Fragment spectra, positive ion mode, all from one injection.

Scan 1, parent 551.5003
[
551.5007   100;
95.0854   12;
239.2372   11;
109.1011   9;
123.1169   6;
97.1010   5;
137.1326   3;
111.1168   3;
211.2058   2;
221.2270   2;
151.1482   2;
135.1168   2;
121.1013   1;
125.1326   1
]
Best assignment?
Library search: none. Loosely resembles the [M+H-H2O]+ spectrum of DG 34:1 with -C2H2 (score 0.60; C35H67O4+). Ranked ion formulas (unconfirmed): C35H67O4+ (score 0.79, explains 84%). Under C35H67O4+: fragment formulas: 239.2372 C16H31O+, 221.2270 C16H29+, 211.2058 C14H27O+, 151.1482 C11H19+, 137.1326 C10H17+, 135.1168 C10H15+, 125.1326 C9H17+, 123.1169 C9H15+, 121.1013 C9H13+, 111.1168 C8H15+, 109.1011 C8H13+, 97.1010 C7H13+, 95.0854 C7H11+. Observed at 4235 s.

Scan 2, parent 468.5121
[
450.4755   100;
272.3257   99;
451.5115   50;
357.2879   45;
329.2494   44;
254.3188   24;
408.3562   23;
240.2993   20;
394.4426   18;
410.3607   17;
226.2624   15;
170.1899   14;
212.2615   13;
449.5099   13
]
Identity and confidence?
Best ion formula, uncertain: C31H66NO+. Some main peaks are unassigned, so the spectrum may be mixed. Observed at 4208 s.

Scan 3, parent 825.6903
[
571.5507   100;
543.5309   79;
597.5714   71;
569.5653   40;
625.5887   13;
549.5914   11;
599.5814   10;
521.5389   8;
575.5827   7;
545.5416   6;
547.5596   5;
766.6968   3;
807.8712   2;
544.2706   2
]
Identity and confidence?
Best ion formula, uncertain: C51H94NaO6+. A better scan would help confirm this. Observed at 4186 s.

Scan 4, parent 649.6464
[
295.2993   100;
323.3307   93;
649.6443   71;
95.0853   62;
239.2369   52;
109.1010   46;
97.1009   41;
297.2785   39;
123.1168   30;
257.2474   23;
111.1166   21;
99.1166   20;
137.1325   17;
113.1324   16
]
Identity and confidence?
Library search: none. Ranked ion formulas (unconfirmed): C43H85O3+ (score 0.88, explains 97%). Top candidate: [M+H]+ of C43H84O3. Under C43H85O3+: peaks explained: 323.3307 C22H43O+, 297.2785 C19H37O2+, 295.2993 C20H39O+, 257.2474 C16H33O2+, 239.2369 C16H31O+, 137.1325 C10H17+, 123.1168 C9H15+, 113.1324 C8H17+, 111.1166 C8H15+, 109.1010 C8H13+, 99.1166 C7H15+, 97.1009 C7H13+, 95.0853 C7H11+. Observed at 4163 s.

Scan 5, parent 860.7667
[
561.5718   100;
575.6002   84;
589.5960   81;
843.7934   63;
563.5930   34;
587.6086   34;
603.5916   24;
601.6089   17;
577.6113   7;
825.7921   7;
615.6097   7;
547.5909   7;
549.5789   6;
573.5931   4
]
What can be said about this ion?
Best ion formula, uncertain: C54H102NO6+. A better scan would help confirm this. Observed at 4218 s.

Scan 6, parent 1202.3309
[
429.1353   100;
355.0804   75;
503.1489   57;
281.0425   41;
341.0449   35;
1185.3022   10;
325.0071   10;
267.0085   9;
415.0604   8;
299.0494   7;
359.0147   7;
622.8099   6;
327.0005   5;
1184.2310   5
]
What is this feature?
Reads as siloxane background ion. A better scan would help confirm this. Estimated probability 0.93. Observed at 4174 s.

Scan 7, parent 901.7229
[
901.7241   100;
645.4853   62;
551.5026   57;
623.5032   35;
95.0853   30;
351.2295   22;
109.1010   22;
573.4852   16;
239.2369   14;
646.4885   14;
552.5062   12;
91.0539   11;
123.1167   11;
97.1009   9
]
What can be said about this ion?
Best ion formula, uncertain: C57H98NaO6+. Observed at 4215 s.
Annotated peaks: 91.0539 C7H7+; 95.0853 C7H11+; 97.1009 C7H13+; 109.1010 C8H13+; 123.1167 C9H15+; 239.2369 C16H31O+; 351.2295 C22H32NaO2+; 645.4853 C41H66NaO4+; 901.7241 C57H98NaO6+ precursor

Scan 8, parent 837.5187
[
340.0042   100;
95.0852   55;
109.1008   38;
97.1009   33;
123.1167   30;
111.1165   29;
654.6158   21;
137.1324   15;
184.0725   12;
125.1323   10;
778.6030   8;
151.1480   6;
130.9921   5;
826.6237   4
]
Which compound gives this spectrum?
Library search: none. Formula: undetermined. By mass alone: 151.1480 C11H19+, 137.1324 C10H17+, 125.1323 C9H17+, 123.1167 C9H15+, 111.1165 C8H15+, 109.1008 C8H13+, 97.1009 C7H13+, 95.0852 C7H11+. Observed at 4120 s.

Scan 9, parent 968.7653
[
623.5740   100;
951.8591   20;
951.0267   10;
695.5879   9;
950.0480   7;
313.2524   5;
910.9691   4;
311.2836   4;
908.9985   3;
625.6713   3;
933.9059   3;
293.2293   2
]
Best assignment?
Best ion formula, uncertain: C63H102NO6+. Observed at 4152 s.
Annotated peaks: 313.2524 C22H33O+; 623.5740 C43H75O2+

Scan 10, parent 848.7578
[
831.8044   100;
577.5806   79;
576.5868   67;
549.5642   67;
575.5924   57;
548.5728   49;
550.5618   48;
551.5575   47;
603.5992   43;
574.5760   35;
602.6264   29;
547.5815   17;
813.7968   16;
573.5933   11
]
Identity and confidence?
Best ion formula, uncertain: C53H100NO6+. The selected precursor is its M+2 isotope peak. Observed at 4197 s.

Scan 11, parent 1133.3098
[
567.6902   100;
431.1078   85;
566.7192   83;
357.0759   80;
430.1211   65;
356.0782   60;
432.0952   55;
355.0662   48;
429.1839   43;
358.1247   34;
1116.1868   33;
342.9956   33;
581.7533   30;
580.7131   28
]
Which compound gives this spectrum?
Reads as siloxane background ion. A better scan would help confirm this. Estimated probability 0.93. Observed at 4146 s.

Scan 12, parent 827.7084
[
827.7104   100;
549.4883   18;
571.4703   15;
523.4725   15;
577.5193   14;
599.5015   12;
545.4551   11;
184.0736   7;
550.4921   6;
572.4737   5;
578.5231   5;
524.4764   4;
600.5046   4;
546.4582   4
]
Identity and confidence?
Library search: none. Formula: undetermined. Observed at 4226 s.

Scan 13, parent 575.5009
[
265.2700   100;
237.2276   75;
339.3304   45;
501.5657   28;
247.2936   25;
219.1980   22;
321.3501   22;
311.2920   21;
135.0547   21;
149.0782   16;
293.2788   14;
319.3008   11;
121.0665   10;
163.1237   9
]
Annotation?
Best ion formula, uncertain: C37H67O4+. A better scan would help confirm this. Some main peaks are unassigned, so the spectrum may be mixed. Observed at 4236 s.

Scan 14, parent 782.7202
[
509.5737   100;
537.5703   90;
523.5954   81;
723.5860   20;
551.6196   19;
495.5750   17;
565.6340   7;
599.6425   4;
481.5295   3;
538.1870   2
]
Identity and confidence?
The ion is C48H96NO6+. A better scan would help confirm this. Observed at 4200 s.

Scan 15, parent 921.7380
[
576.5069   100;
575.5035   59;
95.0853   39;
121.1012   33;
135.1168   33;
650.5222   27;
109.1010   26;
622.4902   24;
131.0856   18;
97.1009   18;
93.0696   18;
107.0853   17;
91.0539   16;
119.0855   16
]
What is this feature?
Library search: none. Formula: undetermined. By mass alone: 135.1168 C10H15+, 131.0856 C10H11+, 121.1012 C9H13+, 119.0855 C9H11+, 109.1010 C8H13+, 107.0853 C8H11+, 97.1009 C7H13+, 95.0853 C7H11+, 93.0696 C7H9+, 91.0539 C7H7+. Possible markers: 91.0539 (benzyl or tropylium). Observed at 4169 s.

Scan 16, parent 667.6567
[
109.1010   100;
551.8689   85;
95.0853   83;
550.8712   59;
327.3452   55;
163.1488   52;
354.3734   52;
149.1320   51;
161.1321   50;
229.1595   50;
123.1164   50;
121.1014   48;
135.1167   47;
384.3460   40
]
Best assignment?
Best ion formula, uncertain: C43H87O4+. A better scan would help confirm this. Observed at 4165 s.

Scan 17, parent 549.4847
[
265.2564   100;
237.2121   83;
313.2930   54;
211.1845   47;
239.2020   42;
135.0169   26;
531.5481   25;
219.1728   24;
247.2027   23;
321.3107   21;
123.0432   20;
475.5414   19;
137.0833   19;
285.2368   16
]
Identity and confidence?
The ion is C35H65O4+. A better scan would help confirm this. Observed at 4185 s.

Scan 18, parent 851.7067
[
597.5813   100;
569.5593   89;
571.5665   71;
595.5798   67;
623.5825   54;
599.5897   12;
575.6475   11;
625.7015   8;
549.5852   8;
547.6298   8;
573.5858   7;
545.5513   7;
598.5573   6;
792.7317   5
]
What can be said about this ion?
Likely formula C53H96O6 ([M+Na]+, ion C53H96NaO6+). Class: Glycerolipids. A better scan would help confirm this. Estimated probability 0.80. Observed at 4198 s.
Annotated peaks: 571.5665 C36H75O4+; 575.6475 C41H83+; 597.5813 C38H77O4+

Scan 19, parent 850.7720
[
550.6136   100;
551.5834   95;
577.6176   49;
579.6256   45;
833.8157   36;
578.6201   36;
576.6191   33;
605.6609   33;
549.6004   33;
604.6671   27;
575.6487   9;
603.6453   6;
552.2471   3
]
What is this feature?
Best ion formula, uncertain: C53H102NO6+. The selected precursor is its M+2 isotope peak. Observed at 4231 s.

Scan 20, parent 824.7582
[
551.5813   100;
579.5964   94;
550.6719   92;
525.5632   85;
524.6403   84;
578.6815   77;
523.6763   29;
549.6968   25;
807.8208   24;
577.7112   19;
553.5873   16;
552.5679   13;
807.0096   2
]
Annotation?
Best ion formula, uncertain: C51H100NO6+. The selected precursor is its M+2 isotope peak. Observed at 4225 s.

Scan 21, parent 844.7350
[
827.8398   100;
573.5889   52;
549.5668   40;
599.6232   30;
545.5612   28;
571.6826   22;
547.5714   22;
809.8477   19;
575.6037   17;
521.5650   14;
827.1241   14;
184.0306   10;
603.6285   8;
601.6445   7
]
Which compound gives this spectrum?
Best ion formula, uncertain: C53H98NO6+. Observed at 4158 s.

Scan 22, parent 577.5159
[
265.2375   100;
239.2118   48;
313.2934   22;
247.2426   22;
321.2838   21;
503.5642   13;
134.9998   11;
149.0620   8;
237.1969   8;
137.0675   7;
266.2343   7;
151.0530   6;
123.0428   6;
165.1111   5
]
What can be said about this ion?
The ion is C37H69O4+. A better scan would help confirm this. Observed at 4232 s.

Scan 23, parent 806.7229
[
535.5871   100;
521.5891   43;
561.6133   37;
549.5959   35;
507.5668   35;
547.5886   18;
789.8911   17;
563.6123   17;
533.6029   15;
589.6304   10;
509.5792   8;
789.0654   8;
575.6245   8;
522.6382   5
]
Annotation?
The ion is C50H96NO6+. A better scan would help confirm this. Observed at 4159 s.

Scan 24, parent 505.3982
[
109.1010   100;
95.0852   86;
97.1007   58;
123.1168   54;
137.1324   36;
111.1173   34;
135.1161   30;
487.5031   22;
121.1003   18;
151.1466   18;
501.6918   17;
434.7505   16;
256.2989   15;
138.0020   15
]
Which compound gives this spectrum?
Best ion formula, uncertain: C30H53N2O4+. A better scan would help confirm this. Estimated probability 0.69. Observed at 4116 s.
Annotated peaks: 95.0852 C7H11+; 97.1007 C7H13+; 109.1010 C8H13+; 111.1173 C8H15+; 121.1003 C9H13+; 123.1168 C9H15+; 135.1161 C10H15+; 137.1324 C10H17+; 256.2989 C17H38N+

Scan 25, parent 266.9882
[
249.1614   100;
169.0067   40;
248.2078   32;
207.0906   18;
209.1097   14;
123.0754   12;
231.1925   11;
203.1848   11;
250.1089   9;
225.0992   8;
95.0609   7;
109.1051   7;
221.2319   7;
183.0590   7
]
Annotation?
Reads as inorganic or metal-containing ion. A better scan would help confirm this. Estimated probability 0.78. Observed at 4113 s.

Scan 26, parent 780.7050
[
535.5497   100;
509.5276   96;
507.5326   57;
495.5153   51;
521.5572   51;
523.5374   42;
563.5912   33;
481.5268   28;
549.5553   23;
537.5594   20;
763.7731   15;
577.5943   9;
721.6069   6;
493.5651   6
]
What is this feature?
Best ion formula, uncertain: C48H94NO6+. A better scan would help confirm this. Observed at 4154 s.

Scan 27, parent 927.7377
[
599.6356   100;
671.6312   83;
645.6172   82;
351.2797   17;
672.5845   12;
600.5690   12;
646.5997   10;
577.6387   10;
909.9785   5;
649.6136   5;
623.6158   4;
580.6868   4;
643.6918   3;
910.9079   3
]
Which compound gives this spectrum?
The ion is C59H100NaO6+. A better scan would help confirm this. Estimated probability 0.96. Observed at 4215 s.

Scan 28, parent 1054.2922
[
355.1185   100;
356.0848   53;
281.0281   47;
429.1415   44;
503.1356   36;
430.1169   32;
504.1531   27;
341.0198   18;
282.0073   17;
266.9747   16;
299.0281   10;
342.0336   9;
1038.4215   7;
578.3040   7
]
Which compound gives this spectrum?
Reads as siloxane background ion. A better scan would help confirm this. Estimated probability 0.93. Observed at 4099 s.

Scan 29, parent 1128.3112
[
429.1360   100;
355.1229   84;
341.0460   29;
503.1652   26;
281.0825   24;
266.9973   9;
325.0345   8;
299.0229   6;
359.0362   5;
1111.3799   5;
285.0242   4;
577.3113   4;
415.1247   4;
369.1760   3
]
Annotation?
Reads as siloxane background ion. A better scan would help confirm this. Estimated probability 0.93. Observed at 4141 s.

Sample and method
Organism or sample type: Homo sapiens
Mass spectrometer: LTQ Orbitrap Velos
Run details: time: 0 hours; treatment: MERS-CoV expressing RFP infection; material: Calu-3 2B4 cells; method: lipidomics, positive mode
Project: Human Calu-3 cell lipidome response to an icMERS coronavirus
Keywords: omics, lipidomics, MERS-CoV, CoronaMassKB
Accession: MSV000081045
